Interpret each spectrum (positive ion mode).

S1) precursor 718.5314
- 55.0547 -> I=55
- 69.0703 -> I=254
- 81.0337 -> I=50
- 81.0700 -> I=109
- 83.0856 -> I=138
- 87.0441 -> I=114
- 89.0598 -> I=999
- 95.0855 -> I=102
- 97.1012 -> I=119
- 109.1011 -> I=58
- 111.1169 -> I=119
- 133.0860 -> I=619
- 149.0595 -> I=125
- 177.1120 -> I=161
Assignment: Tentatively CCCCCCCCCCCOCCOCCOCCOCCOCCOCCOCCOCCOCCOCCOCCOCCO or a related isomer (C35H72O13, [M+NH4]+). (p = 0.52). RT = 5.3 min.
Fragment ions: m/z 55.0547 C4H7+; m/z 69.0703 C5H9+; m/z 81.0337 C5H5O+; m/z 81.0700 C6H9+; m/z 83.0856 C6H11+; m/z 87.0441 C4H7O2+; m/z 89.0598 C4H9O2+; m/z 95.0855 C7H11+; m/z 97.1012 C7H13+; m/z 109.1011 C8H13+; m/z 111.1169 C8H15+; m/z 133.0860 C6H13O3+; m/z 149.0595 C9H9O2+; m/z 177.1120 C8H17O4+
Chance of each structure for C35H72O13 [M+NH4]+: CCCCCCCCCCCOCCOCCOCCOCCOCCOCCOCCOCCOCCOCCOCCOCCO 0.24; none of these 0.76

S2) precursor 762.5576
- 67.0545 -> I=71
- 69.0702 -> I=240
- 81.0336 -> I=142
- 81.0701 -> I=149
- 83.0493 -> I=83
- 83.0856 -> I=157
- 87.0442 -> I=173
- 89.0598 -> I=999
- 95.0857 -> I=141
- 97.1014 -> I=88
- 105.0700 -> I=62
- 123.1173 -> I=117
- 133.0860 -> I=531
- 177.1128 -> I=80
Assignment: Best ion formula, uncertain: C37H80NO14+. (p = 0.67). RT = 5.3 min.
Fragment ions: m/z 67.0545 C5H7+; m/z 69.0702 C5H9+; m/z 81.0336 C5H5O+; m/z 81.0701 C6H9+; m/z 83.0493 C5H7O+; m/z 83.0856 C6H11+; m/z 87.0442 C4H7O2+; m/z 89.0598 C4H9O2+; m/z 95.0857 C7H11+; m/z 97.1014 C7H13+; m/z 105.0700 C8H9+; m/z 123.1173 C9H15+; m/z 133.0860 C6H13O3+; m/z 177.1128 C8H17O4+

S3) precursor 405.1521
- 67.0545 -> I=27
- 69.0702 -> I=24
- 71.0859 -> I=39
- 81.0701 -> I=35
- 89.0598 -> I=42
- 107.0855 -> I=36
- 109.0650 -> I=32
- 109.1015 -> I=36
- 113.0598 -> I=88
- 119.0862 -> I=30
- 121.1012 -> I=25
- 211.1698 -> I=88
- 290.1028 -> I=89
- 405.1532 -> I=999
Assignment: Best ion formula, uncertain: C19H26NaO8+. (p = 0.51). RT = 5.3 min.
Fragment ions: m/z 67.0545 C5H7+; m/z 69.0702 C5H9+; m/z 71.0859 C5H11+; m/z 81.0701 C6H9+; m/z 89.0598 C4H9O2+; m/z 107.0855 C8H11+; m/z 109.0650 C7H9O+; m/z 109.1015 C8H13+; m/z 113.0598 C6H9O2+; m/z 119.0862 C9H11+; m/z 121.1012 C9H13+; m/z 211.1698 C13H23O2+; m/z 405.1532 C19H26NaO8+ precursor

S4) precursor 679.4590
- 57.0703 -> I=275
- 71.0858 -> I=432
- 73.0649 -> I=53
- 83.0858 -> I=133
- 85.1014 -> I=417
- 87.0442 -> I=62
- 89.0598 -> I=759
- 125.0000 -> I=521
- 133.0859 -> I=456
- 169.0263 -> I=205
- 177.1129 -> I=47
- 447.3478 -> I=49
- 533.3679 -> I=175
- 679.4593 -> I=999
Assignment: C33H68NaO12+; most likely C33H68O12 as [M+Na]+. No structure assigned. Another ion of the same compound would help confirm this. (p = 0.74). RT = 5.3 min.
Fragment ions: m/z 57.0703 C4H9+; m/z 71.0858 C5H11+; m/z 73.0649 C4H9O+; m/z 83.0858 C6H11+; m/z 85.1014 C6H13+; m/z 87.0442 C4H7O2+; m/z 89.0598 C4H9O2+; m/z 133.0859 C6H13O3+; m/z 177.1129 C8H17O4+; m/z 533.3679 C26H54NaO9+; m/z 679.4593 C33H68NaO12+ precursor

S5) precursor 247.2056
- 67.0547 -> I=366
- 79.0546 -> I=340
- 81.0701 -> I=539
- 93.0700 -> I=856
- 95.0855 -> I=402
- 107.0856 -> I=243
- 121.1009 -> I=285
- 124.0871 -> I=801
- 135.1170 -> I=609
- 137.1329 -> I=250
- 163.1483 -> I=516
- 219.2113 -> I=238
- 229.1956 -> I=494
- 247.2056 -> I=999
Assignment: Ion formula C17H27O+; adduct and structure open. (p = 1.00). RT = 5.3 min.
Fragment ions: m/z 67.0547 C5H7+; m/z 79.0546 C6H7+; m/z 81.0701 C6H9+; m/z 93.0700 C7H9+; m/z 95.0855 C7H11+; m/z 107.0856 C8H11+; m/z 121.1009 C9H13+; m/z 135.1170 C10H15+; m/z 137.1329 C10H17+; m/z 163.1483 C12H19+; m/z 219.2113 C16H27+; m/z 229.1956 C17H25+; m/z 247.2056 C17H27O+ precursor

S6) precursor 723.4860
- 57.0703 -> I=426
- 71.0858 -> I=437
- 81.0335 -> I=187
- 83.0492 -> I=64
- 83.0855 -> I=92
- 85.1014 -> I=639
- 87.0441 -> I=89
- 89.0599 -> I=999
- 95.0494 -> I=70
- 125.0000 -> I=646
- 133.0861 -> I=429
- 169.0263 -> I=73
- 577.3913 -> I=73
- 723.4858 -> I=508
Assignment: Tentatively CCCCCCCCCCCOCCOCCOCCOCCOCCOCCOCCOCCOCCOCCOCCOCCO or a related isomer (C35H72O13, [M+Na]+). Another ion of the same compound would help confirm this. (p = 0.51). RT = 5.3 min.
Fragment ions: m/z 57.0703 C4H9+; m/z 71.0858 C5H11+; m/z 81.0335 C5H5O+; m/z 83.0492 C5H7O+; m/z 83.0855 C6H11+; m/z 85.1014 C6H13+; m/z 87.0441 C4H7O2+; m/z 89.0599 C4H9O2+; m/z 95.0494 C6H7O+; m/z 133.0861 C6H13O3+; m/z 577.3913 C28H58NaO10+; m/z 723.4858 C35H72NaO13+ precursor

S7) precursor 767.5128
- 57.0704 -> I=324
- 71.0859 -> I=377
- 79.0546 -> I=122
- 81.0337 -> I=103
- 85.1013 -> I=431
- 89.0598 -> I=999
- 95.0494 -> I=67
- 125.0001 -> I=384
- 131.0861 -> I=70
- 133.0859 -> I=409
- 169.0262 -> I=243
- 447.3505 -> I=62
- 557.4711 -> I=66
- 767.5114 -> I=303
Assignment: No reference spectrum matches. No formula scored well. Low-mass fragments fit 133.0859 C6H13O3+, 131.0861 C10H11+, 95.0494 C6H7O+, 89.0598 C4H9O2+, 85.1013 C6H13+, 81.0337 C5H5O+, 79.0546 C6H7+, 71.0859 C5H11+, 57.0704 C4H9+. Often a marker: 133.0859 (polyethylene glycol unit), 89.0598 (polyethylene glycol unit); isomers are possible. RT = 5.3 min

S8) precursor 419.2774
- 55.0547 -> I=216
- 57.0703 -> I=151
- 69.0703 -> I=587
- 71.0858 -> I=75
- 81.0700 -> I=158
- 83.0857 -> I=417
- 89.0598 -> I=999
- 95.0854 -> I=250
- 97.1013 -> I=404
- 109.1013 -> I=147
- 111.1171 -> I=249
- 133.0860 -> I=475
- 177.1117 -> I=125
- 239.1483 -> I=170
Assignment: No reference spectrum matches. Tentative formulas, best first: C25H39O5+ 0.50. Low-mass fragments fit 133.0860 C6H13O3+, 111.1171 C8H15+, 109.1013 C8H13+, 97.1013 C7H13+, 95.0854 C7H11+, 89.0598 C4H9O2+, 83.0857 C6H11+, 81.0700 C6H9+, 71.0858 C5H11+, 69.0703 C5H9+, 57.0703 C4H9+, 55.0547 C4H7+. Often a marker: 133.0860 (polyethylene glycol unit), 89.0598 (polyethylene glycol unit); isomers are possible. RT = 5.4 min

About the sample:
Species: Homo sapiens
Mass spectrometer: Q Exactive
Study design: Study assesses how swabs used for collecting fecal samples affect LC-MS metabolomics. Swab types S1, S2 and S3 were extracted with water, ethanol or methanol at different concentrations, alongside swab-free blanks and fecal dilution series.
This injection: extract: 50% methanol; material: feces; swab type: S2; method: C18 RP-UHPLC Q Exactive positive
Dataset: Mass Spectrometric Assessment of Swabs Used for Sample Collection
Tags: Swab, metabolomics, GNPS, feces
